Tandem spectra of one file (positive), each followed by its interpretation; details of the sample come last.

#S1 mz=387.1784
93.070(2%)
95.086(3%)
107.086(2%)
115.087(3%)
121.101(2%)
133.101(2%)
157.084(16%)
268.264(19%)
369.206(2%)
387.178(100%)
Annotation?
C20H28NaO6+; most likely C20H28O6 as [M+Na]+. No structure assigned. (p = 0.94). RT = 9.2 min.
Peaks:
- 387.178 C20H28NaO6+ (precursor)
- 157.084 C6H14NaO3+
- 133.101 C10H13+
- 121.101 C9H13+
- 107.086 C8H11+
- 95.086 C7H11+
- 93.070 C7H9+

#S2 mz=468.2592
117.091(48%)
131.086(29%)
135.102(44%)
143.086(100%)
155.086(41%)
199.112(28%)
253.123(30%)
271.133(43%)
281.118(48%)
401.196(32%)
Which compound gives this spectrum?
C24H38NO8+; most likely C24H34O8 as [M+NH4]+. No structure assigned. (p = 0.70). RT = 9.3 min.
Peaks:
- 401.196 C23H29O6+ loss of CH9NO2
- 253.123 C17H17O2+
- 199.112 C14H15O+
- 155.086 C12H11+
- 143.086 C11H11+
- 135.102 C6H15O3+
- 131.086 C10H11+
- 117.091 C6H13O2+

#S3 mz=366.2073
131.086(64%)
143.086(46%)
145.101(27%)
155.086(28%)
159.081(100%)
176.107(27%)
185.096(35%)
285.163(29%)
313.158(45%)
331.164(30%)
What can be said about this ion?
Reads as calcium adduct ion (CaC17H32N3O3+). (p = 0.59). RT = 9.3 min

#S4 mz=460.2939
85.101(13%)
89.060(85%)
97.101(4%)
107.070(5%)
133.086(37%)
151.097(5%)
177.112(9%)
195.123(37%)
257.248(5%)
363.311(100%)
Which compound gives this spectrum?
Likely CCCCCCCCCCCCOCCOCCOCCOCCOS(=O)(=O)O or a close isomer (C20H42O8S, [M+NH4]+). Likely class: Organic sulfuric acids and derivatives. (p = 0.75). RT = 9.3 min.
Structure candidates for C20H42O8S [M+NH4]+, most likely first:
- 75% CCCCCCCCCCCCOCCOCCOCCOCCOS(=O)(=O)O
- 25% other
Peaks:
- 363.311 C20H43O5+ loss of H3NO3S
- 257.248 C16H33O2+
- 195.123 C8H19O5+
- 177.112 C8H17O4+
- 151.097 C6H15O4+
- 133.086 C6H13O3+
- 107.070 C4H11O3+
- 89.060 C4H9O2+
- 85.101 C6H13+

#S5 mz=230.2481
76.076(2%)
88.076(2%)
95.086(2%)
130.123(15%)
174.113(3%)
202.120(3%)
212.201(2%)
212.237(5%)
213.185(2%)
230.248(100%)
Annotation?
C14H32NO+; most likely C14H31NO as [M+H]+. No structure assigned. (p = 0.81). RT = 9.4 min.
Peaks:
- 230.248 C14H32NO+ (precursor)
- 212.237 C14H30N+ loss of H2O
- 130.123 C7H16NO+ loss of C7H16
- 95.086 C7H11+ loss of C7H21NO
- 88.076 C4H10NO+ loss of C10H22
- 76.076 C3H10NO+ loss of C11H22

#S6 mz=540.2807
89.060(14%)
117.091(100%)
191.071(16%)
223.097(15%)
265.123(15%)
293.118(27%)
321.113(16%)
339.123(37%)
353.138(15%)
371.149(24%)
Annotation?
Ion formula probably C27H42NO10+. (p = 0.54). RT = 9.4 min.
Peaks:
- 293.118 C19H17O3+
- 265.123 C18H17O2+
- 223.097 C12H15O4+
- 191.071 C11H11O3+
- 117.091 C6H13O2+
- 89.060 C4H9O2+

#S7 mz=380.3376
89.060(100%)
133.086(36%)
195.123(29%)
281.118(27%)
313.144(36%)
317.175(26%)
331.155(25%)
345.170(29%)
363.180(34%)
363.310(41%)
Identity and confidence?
Likely 3,6,9,12-Tetraoxatetracosan-1-ol, CCCCCCCCCCCCOCCOCCOCCOCCO or a close isomer (C20H42O5, [M+NH4]+). RT = 9.4 min

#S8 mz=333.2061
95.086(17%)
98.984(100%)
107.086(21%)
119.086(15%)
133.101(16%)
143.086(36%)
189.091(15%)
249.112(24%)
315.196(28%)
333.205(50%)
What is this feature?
The ion is C20H29O4+. (p = 1.00). RT = 9.5 min.
Peaks:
- 333.205 C20H29O4+ (precursor)
- 315.196 C20H27O3+ loss of H2O
- 249.112 C14H17O4+ loss of C6H12
- 189.091 C12H13O2+ loss of C8H16O2
- 143.086 C11H11+ loss of C9H18O4
- 133.101 C10H13+
- 119.086 C9H11+
- 107.086 C8H11+
- 95.086 C7H11+

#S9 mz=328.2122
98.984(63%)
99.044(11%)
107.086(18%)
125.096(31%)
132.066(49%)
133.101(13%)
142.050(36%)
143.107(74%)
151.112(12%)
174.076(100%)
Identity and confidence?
Ion formula probably C17H30NO5+. This scan alone may not settle the call. (p = 0.77). RT = 9.5 min.
Peaks:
- 174.076 C7H12NO4+ loss of C10H18O
- 151.112 C10H15O+ loss of C7H15NO4
- 143.107 C8H15O2+ loss of C9H15NO3
- 133.101 C10H13+ loss of C7H17NO5
- 125.096 C8H13O+
- 107.086 C8H11+
- 99.044 C5H7O2+

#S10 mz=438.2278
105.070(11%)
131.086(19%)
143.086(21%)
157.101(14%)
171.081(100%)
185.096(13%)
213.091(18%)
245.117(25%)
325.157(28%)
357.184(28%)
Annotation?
Ion formula probably C26H32NO5+. (p = 0.79). RT = 9.5 min.
Peaks:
- 245.117 C15H17O3+ loss of C11H15NO2
- 213.091 C14H13O2+
- 185.096 C13H13O+
- 171.081 C12H11O+
- 157.101 C12H13+
- 143.086 C11H11+
- 131.086 C10H11+
- 105.070 C8H9+

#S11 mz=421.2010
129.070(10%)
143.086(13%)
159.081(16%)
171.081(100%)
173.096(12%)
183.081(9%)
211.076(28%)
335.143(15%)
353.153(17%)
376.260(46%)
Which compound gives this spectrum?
C26H29O5+; most likely C26H28O5 as [M+H]+. No structure assigned. (p = 0.84). RT = 9.5 min.
Peaks:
- 353.153 C25H21O2+ loss of CH8O3
- 335.143 C25H19O+ loss of CH10O4
- 211.076 C14H11O2+
- 183.081 C13H11O+
- 173.096 C12H13O+
- 171.081 C12H11O+
- 159.081 C11H11O+
- 143.086 C11H11+
- 129.070 C10H9+

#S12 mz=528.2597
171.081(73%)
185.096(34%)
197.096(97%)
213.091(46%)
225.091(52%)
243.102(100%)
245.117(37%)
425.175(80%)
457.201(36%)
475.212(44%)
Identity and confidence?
Ion formula probably C29H38NO8+. (p = 0.68). RT = 9.5 min.
Peaks:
- 475.212 C29H31O6+ loss of 2 H2O + NH3
- 457.201 C29H29O5+ loss of H9NO3
- 425.175 C28H25O4+ loss of CH13NO4
- 245.117 C15H17O3+
- 243.102 C15H15O3+
- 225.091 C15H13O2+
- 213.091 C14H13O2+
- 197.096 C14H13O+
- 185.096 C13H13O+
- 171.081 C12H11O+

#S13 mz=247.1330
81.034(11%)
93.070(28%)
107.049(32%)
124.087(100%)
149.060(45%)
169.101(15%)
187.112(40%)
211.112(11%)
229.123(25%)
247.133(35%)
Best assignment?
The ion is C15H19O3+. (p = 1.00). RT = 9.6 min.
Peaks:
- 247.133 C15H19O3+ (precursor)
- 229.123 C15H17O2+ loss of H2O
- 211.112 C15H15O+ loss of 2 H2O
- 187.112 C13H15O+ loss of C2H4O2
- 169.101 C13H13+ loss of C2H6O3
- 149.060 C9H9O2+ loss of C6H10O
- 107.049 C7H7O+ loss of C8H12O2
- 93.070 C7H9+ loss of C8H10O3
- 81.034 C5H5O+ loss of C10H14O2

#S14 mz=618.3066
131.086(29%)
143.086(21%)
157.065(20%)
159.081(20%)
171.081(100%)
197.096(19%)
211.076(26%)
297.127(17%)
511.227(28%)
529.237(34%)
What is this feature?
C36H44NO8+; most likely C36H40O8 as [M+NH4]+. No structure assigned. (p = 0.80). RT = 9.6 min.
Peaks:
- 529.237 C36H33O4+ loss of H11NO4
- 297.127 C22H17O+
- 211.076 C14H11O2+
- 197.096 C14H13O+
- 171.081 C12H11O+
- 159.081 C11H11O+
- 157.065 C11H9O+
- 143.086 C11H11+
- 131.086 C10H11+

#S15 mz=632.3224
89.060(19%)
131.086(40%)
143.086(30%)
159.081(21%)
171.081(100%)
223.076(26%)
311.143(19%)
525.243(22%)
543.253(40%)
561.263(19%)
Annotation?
C37H46NO8+; most likely C37H42O8 as [M+NH4]+. No structure assigned. (p = 0.90). RT = 9.7 min.
Peaks:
- 561.263 C37H37O5+ loss of H9NO3
- 543.253 C37H35O4+ loss of H11NO4
- 311.143 C23H19O+
- 223.076 C15H11O2+
- 171.081 C12H11O+
- 159.081 C11H11O+
- 143.086 C11H11+
- 131.086 C10H11+

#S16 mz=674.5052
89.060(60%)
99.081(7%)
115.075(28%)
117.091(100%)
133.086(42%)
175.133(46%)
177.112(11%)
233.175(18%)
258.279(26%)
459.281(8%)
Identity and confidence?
Ion formula probably C33H72NO12+. (p = 0.79). RT = 9.8 min.
Peaks:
- 459.281 C20H43O11+
- 258.279 C16H36NO+
- 233.175 C12H25O4+
- 177.112 C8H17O4+
- 175.133 C9H19O3+
- 133.086 C6H13O3+
- 117.091 C6H13O2+
- 115.075 C6H11O2+
- 99.081 C6H11O+
- 89.060 C4H9O2+

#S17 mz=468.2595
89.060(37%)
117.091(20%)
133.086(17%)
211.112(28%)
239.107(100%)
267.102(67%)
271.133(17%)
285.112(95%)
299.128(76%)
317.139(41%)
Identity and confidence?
C24H38NO8+; most likely C24H34O8 as [M+NH4]+. No structure assigned. Much of the strong signal is not assigned to this ion. RT = 9.8 min

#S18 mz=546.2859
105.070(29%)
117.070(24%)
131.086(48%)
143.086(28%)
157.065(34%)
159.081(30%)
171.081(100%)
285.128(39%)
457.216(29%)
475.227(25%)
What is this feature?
C33H40NO6+; most likely C33H36O6 as [M+NH4]+. No structure assigned. (p = 0.86). RT = 9.9 min.
Peaks:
- 475.227 C33H31O3+ loss of H9NO3
- 457.216 C33H29O2+ loss of H11NO4
- 285.128 C21H17O+
- 171.081 C12H11O+
- 159.081 C11H11O+
- 157.065 C11H9O+
- 143.086 C11H11+
- 131.086 C10H11+
- 117.070 C9H9+
- 105.070 C8H9+

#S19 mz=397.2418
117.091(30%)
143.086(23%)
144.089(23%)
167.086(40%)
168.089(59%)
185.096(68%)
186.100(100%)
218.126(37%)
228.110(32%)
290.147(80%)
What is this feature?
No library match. No formula scored well. By mass alone: 143.086 C11H11+, 117.091 C6H13O2+. RT = 9.9 min

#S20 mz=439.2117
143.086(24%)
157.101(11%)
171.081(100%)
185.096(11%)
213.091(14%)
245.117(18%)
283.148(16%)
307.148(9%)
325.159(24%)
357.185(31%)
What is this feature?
C26H31O6+; most likely C26H30O6 as [M+H]+. No structure assigned. (p = 0.90). RT = 9.9 min.
Peaks:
- 357.185 C25H25O2+ loss of CH6O4
- 325.159 C24H21O+ loss of C2H10O5
- 307.148 C24H19+ loss of C2H12O6
- 245.117 C15H17O3+ loss of C11H14O3
- 213.091 C14H13O2+
- 185.096 C13H13O+
- 171.081 C12H11O+
- 157.101 C12H13+
- 143.086 C11H11+

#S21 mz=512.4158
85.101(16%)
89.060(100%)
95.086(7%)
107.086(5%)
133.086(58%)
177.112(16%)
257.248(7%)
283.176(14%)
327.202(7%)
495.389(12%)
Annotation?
[M+NH4]+ of C26H54O8; a weak lead is Dodecylheptaglycol, CCCCCCCCCCCCOCCOCCOCCOCCOCCOCCOCCO or something close to it. (p = 0.67). RT = 9.9 min.
Structure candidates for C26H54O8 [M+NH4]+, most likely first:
- 67% Dodecylheptaglycol, CCCCCCCCCCCCOCCOCCOCCOCCOCCOCCOCCO
- 33% other
Peaks:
- 495.389 C26H55O8+ loss of NH3
- 327.202 C14H31O8+ loss of C12H27N
- 283.176 C12H27O7+
- 257.248 C16H33O2+
- 177.112 C8H17O4+
- 133.086 C6H13O3+
- 107.086 C8H11+
- 95.086 C7H11+
- 89.060 C4H9O2+
- 85.101 C6H13+

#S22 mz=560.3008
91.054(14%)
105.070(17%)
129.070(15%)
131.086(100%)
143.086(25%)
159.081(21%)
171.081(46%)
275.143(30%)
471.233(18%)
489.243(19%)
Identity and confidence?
C34H42NO6+; most likely C34H38O6 as [M+NH4]+. No structure assigned. (p = 0.83). RT = 10.0 min.
Peaks:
- 489.243 C34H33O3+ loss of H9NO3
- 471.233 C34H31O2+ loss of H11NO4
- 275.143 C20H19O+
- 171.081 C12H11O+
- 159.081 C11H11O+
- 143.086 C11H11+
- 131.086 C10H11+
- 129.070 C10H9+
- 105.070 C8H9+
- 91.054 C7H7+

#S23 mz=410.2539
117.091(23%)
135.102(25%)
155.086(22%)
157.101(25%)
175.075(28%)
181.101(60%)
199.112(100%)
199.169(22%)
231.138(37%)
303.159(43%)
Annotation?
C22H36NO6+; most likely C22H32O6 as [M+NH4]+. No structure assigned. (p = 0.88). RT = 10.0 min.
Peaks:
- 231.138 C15H19O2+ loss of C7H17NO4
- 199.169 C12H23O2+
- 199.112 C14H15O+
- 181.101 C14H13+
- 175.075 C11H11O2+
- 157.101 C12H13+
- 155.086 C12H11+
- 135.102 C6H15O3+
- 117.091 C6H13O2+

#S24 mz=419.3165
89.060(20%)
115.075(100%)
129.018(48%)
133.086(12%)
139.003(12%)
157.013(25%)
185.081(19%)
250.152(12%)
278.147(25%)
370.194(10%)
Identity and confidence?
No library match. No formula scored well. By mass alone: 157.013 C6H5O5+, 133.086 C6H13O3+, 129.018 C5H5O4+, 115.075 C6H11O2+, 89.060 C4H9O2+. RT = 10.0 min

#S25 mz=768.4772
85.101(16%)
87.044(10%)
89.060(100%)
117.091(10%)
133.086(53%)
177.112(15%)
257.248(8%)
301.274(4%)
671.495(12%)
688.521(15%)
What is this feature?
C34H74NO15S+; most likely C34H70O15S as [M+NH4]+. No structure assigned. (p = 0.79). RT = 10.1 min.
Structure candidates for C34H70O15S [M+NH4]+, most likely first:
- 47% CCCCCCCCCCCCOCCOCCOCCOCCOCCOCCOCCOCCOCCOCCOCCOS(=O)(=O)O
- 53% other
Peaks:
- 671.495 C34H71O12+ loss of H3NO3S
- 301.274 C18H37O3+
- 257.248 C16H33O2+
- 177.112 C8H17O4+
- 133.086 C6H13O3+
- 117.091 C6H13O2+
- 89.060 C4H9O2+
- 87.044 C4H7O2+
- 85.101 C6H13+

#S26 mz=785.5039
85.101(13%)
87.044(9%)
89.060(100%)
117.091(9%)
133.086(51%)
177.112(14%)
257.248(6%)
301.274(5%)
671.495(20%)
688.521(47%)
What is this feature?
Ion formula probably C34H77N2O15S+. Another ion of the same compound would help confirm this. (p = 0.76). RT = 10.1 min.
Peaks:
- 301.274 C18H37O3+
- 257.248 C16H33O2+
- 177.112 C8H17O4+
- 133.086 C6H13O3+
- 117.091 C6H13O2+
- 89.060 C4H9O2+
- 87.044 C4H7O2+
- 85.101 C6H13+

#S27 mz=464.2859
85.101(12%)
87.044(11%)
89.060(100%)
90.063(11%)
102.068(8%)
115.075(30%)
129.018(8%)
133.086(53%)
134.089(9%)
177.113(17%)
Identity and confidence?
C22H42NO9+; most likely C22H38O9 as [M+NH4]+. No structure assigned. This scan alone may not settle the call. (p = 0.89). RT = 10.1 min.
Peaks:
- 177.113 C8H17O4+
- 133.086 C6H13O3+
- 129.018 C5H5O4+
- 115.075 C6H11O2+
- 89.060 C4H9O2+
- 87.044 C4H7O2+
- 85.101 C6H13+

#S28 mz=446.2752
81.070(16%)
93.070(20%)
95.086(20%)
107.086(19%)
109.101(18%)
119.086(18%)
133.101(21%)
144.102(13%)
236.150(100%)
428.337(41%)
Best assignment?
Ion formula probably C22H40NO8+. This scan alone may not settle the call. (p = 0.89). RT = 10.1 min.
Peaks:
- 236.150 C10H22NO5+
- 133.101 C10H13+
- 119.086 C9H11+
- 109.101 C8H13+
- 107.086 C8H11+
- 95.086 C7H11+
- 93.070 C7H9+
- 81.070 C6H9+

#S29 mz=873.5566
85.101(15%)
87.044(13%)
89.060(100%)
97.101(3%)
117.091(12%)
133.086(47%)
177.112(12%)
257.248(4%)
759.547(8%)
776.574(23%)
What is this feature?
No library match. No formula scored well. By mass alone: 133.086 C6H13O3+, 117.091 C6H13O2+, 89.060 C4H9O2+, 87.044 C4H7O2+, 85.101 C6H13+. RT = 10.1 min

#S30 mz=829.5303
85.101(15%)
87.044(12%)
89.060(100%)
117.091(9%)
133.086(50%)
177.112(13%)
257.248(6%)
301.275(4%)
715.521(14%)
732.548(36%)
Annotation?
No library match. No formula scored well. By mass alone: 133.086 C6H13O3+, 117.091 C6H13O2+, 89.060 C4H9O2+, 87.044 C4H7O2+, 85.101 C6H13+. RT = 10.1 min

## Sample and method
Source given for the study: environmental samples
Mass spectrometer: Q Exactive
Study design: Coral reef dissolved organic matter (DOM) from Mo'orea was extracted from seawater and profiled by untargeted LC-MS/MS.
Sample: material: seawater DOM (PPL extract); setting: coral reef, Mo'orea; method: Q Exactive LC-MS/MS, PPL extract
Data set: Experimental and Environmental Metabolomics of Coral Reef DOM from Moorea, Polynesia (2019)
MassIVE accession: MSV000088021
